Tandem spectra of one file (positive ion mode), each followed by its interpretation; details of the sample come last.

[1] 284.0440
86.0610; 2
88.9582; 1
108.0120; 2
108.9962; 4
113.0241; 1
126.0229; 2
126.0560; 2
129.0214; 1
150.0224; 54 C4H8NO3S+
192.0330; 15 C6H10NO4S+ (C2H4O4 lost)
196.0278; 100 C5H10NO5S+ (C3H4O3 lost)
220.0295; 2
237.9099; 2
238.0388; 4 C7H12NO6S+ (CH2O2 lost)
284.0453; 5 C8H14NO8S+ precursor
Annotation?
Likely formula C8H13NO8S ([M+H]+, ion C8H14NO8S+). Estimated probability 0.70. Retention 0.8 min.

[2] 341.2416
97.0770; 2 C5H9N2+
110.0244; 3 C5H4NO2+
114.1031; 39 C5H12N3+
115.0873; 4 C5H11N2O+
131.1298; 4 C5H15N4+
135.0321; 2
150.1036; 2
151.0870; 8 C8H11N2O+
152.0709; 18 C8H10NO2+
152.0820; 2 C7H10N3O+
169.0977; 2 C8H13N2O2+
193.1084; 2
194.0926; 17 C9H12N3O2+
211.1194; 6 C9H15N4O2+
222.1613; 3
223.1453; 6
264.1830; 7 C13H22N5O+ (CH7N3O lost)
265.1665; 16
282.1928; 9 C11H22N8O+•
290.1617; 2
299.2194; 45
307.1882; 9
307.9883; 2
308.0321; 2
324.2148; 44
341.2413; 100 C14H29N8O2+ precursor
Which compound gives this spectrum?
Likely formula C14H28N8O2 ([M+H]+, ion C14H29N8O2+). Estimated probability 0.98. Retention 0.8 min.

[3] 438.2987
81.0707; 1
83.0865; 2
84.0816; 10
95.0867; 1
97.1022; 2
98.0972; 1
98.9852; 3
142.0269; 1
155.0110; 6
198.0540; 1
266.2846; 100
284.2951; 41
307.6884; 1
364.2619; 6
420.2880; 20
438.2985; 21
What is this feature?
Ion formula C21H45NO6P+; adduct and structure open. Retention 5.9 min.

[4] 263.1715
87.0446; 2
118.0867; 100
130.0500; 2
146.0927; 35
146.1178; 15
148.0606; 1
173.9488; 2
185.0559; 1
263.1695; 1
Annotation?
Ranked ion formulas (unconfirmed): C10H23N4O4+ 0.52. Top candidate: [M+H]+ of C10H22N4O4. Assuming C10H23N4O4+: fragments: 146.1178 C7H16NO2+, 146.0927 C5H12N3O2+, 118.0867 C5H12NO2+. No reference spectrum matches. Retention 0.6 min.

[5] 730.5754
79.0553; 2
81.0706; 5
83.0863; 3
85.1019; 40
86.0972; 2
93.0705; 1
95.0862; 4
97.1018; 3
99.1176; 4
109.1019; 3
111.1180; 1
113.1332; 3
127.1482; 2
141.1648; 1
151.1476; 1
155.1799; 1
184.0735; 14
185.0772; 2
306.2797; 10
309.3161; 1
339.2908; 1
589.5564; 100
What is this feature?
Ion formula C41H81NO7P+; adduct and structure open. Retention 14.1 min.

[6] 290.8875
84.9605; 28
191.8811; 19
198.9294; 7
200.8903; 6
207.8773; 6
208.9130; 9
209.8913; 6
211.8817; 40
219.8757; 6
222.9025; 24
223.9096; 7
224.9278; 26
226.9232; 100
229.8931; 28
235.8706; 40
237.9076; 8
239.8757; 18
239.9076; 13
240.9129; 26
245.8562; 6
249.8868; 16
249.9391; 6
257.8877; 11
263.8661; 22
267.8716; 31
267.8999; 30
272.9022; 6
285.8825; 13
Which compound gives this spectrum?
Reads as inorganic or metal-containing ion. Estimated probability 0.80. Retention 14.2 min.

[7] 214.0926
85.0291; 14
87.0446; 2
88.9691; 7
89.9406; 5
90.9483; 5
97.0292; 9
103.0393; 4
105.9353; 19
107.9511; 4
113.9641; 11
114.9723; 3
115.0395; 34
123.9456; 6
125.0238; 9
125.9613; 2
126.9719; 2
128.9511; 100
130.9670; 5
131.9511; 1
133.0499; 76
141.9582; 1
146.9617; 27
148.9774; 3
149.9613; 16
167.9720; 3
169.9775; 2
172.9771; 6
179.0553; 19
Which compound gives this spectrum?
Ion formula C6H16NO7+; adduct and structure open. Some main peaks are unassigned, so the spectrum may be mixed. Retention 0.6 min.

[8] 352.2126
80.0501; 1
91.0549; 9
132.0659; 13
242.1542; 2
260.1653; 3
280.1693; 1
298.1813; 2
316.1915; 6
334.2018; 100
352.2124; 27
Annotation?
Likely formula C19H29NO5 ([M+H]+, ion C19H30NO5+). Retention 3.0 min.

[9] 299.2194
97.0767; 3 C5H9N2+
110.0242; 5 C5H4NO2+
114.1030; 11 C5H12N3+
115.0871; 2 C5H11N2O+
150.1026; 2 C8H12N3+
151.0868; 14 C8H11N2O+
152.0709; 22 C8H10NO2+
152.0820; 3 C7H10N3O+
157.1602; 1
169.0973; 6 C8H13N2O2+
181.0974; 2 C9H13N2O2+
194.0927; 17
222.1610; 2 C12H20N3O+ (CH7N3O lost)
223.1445; 11
239.1871; 2 C12H23N4O+ (CH4N2O lost)
257.1974; 2
265.1662; 23
282.1930; 22
299.2195; 100 C13H27N6O2+ precursor
Identity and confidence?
Likely formula C13H26N6O2 ([M+H]+, ion C13H27N6O2+). Likely class: Carboxylic acids and derivatives. Estimated probability 0.97. Retention 0.8 min.
Chance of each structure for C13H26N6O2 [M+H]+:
  N=C(N)NCCCCNC(=O)C=CC(=O)NCCCCN (in silico), p=0.22
  other, p=0.78

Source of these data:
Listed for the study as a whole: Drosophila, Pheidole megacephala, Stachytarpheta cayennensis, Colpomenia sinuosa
MS platform: Q Exactive
Preparation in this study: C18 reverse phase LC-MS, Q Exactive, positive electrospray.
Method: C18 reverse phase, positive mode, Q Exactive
Latitude and longitude as deposited: 21.64 N, 158.06 W
Material: insect
Extract: methanol-water (4:1)
Study: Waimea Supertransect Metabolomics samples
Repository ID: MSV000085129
